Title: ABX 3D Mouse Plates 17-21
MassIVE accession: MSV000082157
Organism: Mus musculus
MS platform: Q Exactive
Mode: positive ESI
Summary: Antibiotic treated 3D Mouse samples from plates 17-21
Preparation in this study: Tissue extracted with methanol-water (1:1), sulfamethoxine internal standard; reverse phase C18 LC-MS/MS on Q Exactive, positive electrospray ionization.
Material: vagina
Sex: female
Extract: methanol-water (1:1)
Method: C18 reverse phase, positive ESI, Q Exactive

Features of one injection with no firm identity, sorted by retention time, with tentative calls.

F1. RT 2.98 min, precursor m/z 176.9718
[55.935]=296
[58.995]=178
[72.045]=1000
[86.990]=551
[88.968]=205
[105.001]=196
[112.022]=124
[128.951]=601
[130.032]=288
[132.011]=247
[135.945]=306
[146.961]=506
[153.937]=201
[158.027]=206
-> Likely inorganic or metal-containing ion. A better scan would help confirm this. (p = 0.78)

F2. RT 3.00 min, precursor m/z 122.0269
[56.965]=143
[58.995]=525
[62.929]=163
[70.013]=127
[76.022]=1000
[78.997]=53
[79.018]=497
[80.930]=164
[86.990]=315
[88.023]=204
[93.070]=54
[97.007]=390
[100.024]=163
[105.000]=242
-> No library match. No confident formula. Mass differences fit NH3 to 105.000, H2O + NH3 to 86.990, CH2O2 to 76.022.

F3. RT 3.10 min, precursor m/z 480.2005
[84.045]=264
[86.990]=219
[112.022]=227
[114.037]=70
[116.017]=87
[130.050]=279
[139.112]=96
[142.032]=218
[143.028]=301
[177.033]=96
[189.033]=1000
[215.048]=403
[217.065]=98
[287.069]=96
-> Likely formula C19H33N3O9S ([M+H]+, ion C19H34N3O9S+). Likely class: Carboxylic acids and derivatives. (p = 0.81).
Fragment ions: m/z 84.045 C4H6NO+; m/z 86.990 C3H3OS+; m/z 112.022 C5H6NS+; m/z 114.037 C5H8NS+; m/z 116.017 C4H6NOS+; m/z 130.050 C5H8NO3+; m/z 139.112 C9H15O+; m/z 142.032 C6H8NOS+; m/z 143.028 C5H7N2OS+; m/z 215.048 C8H11N2O3S+; m/z 217.065 C16H9O+; m/z 287.069 C11H15N2O5S+ (C8H19NO4 lost)

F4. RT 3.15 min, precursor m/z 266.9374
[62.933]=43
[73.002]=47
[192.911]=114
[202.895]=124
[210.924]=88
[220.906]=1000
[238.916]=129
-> Likely inorganic or metal-containing ion. (p = 0.80)

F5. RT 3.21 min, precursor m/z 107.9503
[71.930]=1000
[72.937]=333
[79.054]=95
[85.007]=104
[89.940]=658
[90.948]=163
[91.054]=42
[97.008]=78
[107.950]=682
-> Likely inorganic or metal-containing ion. (p = 0.80)

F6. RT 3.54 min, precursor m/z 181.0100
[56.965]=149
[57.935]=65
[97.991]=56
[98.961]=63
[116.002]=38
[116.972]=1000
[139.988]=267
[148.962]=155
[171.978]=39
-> Likely inorganic or metal-containing ion. (p = 0.80)

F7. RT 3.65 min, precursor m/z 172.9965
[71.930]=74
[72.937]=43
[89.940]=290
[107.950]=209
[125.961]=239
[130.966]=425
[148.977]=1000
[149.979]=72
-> Likely inorganic or metal-containing ion. (p = 0.80)

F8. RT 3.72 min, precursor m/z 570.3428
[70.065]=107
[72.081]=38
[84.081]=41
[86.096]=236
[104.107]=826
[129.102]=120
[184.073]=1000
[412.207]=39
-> A weak lead: LPC 18:1;O3, C26H52NO10P, [M+H]+. (p = 0.93).
Fragment ions: m/z 70.065 C4H8N+; m/z 84.081 C5H10N+; m/z 86.096 C5H12N+; m/z 104.107 C5H14NO+; m/z 184.073 C5H15NO4P+

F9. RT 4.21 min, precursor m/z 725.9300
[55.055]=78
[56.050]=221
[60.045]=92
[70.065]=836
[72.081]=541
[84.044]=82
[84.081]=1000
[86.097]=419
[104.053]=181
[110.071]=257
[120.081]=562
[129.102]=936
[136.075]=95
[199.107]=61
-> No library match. No confident formula.

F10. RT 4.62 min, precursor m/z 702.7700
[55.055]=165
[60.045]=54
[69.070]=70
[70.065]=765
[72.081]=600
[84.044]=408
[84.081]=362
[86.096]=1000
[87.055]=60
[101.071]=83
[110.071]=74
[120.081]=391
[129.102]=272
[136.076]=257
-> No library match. No confident formula.

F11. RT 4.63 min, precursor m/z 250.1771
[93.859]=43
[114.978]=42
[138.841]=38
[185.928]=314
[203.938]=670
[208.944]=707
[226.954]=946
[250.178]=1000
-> Likely inorganic or metal-containing ion. (p = 0.80)

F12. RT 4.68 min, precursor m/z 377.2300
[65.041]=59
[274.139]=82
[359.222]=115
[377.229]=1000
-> Ion formula probably C20H34NaO5+.

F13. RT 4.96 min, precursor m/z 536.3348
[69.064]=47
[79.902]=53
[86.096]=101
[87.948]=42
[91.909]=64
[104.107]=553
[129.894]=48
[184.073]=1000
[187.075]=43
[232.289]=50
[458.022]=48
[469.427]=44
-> A weak lead: LPC 18:2;O, C26H50NO8P, [M+H]+. (p = 0.92).
Fragment ions: m/z 86.096 C5H12N+; m/z 104.107 C5H14NO+; m/z 184.073 C5H15NO4P+; m/z 187.075 C12H11O2+

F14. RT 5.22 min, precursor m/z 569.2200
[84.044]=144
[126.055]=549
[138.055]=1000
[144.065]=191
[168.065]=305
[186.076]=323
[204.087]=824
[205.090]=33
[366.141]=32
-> Tentatively alpha-GlcpNAc-(1->4)-Galp-(1->3)-GalpNAc, CC(=O)NC1C(OC2C(CO)OC(OC3C(O)C(CO)OC(O)C3NC(C)=O)C(O)C2O)OC(CO)C(O)C1O or a related isomer (C22H38N2O16, [M+H-H2O]+). Likely class: Organooxygen compounds. (p = 0.50).
Fragment ions: m/z 84.044 C4H6NO+; m/z 126.055 C6H8NO2+; m/z 138.055 C7H8NO2+; m/z 144.065 C6H10NO3+; m/z 168.065 C8H10NO3+; m/z 186.076 C8H12NO4+; m/z 204.087 C8H14NO5+

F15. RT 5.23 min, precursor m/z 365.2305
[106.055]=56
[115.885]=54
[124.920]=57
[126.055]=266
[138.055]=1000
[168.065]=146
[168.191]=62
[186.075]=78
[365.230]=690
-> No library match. No confident formula.
